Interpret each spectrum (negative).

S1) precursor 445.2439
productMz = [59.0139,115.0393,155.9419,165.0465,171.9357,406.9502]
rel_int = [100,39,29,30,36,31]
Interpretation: Best ion formula, uncertain: C22H37O9-. This scan alone may not settle the call. RT = 18.3 min Energy setting: 30.
Peak assignments: 115.0393 = C5H7O3-; 59.0139 = C2H3O2-

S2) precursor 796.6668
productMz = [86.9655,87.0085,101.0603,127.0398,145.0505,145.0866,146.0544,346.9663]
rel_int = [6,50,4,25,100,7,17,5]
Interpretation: Unassigned. RT = 18.3 min Energy setting: 30.

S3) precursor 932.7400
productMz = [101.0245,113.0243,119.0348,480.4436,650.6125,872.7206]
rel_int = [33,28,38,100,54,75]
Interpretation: The ion is C52H102NO12-. RT = 18.3 min Energy setting: 30.
Peak assignments: 872.7206 = C50H98NO10-; 119.0348 = C4H7O4-; 113.0243 = C5H5O3-; 101.0245 = C4H5O3-

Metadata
Sample origin: Caenorhabditis elegans
Mass spectrometer: Thermo Orbitrap ID-X Tribrid
Time: day 1 adult
Genotype: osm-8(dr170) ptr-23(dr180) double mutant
Medium: NGM plates with OP50, 51 mM NaCl
Method: negative mode lipidomics, C18
Material: whole worms (day 1 adults)
Run details: sample source: C.Elegans tissue
Dataset: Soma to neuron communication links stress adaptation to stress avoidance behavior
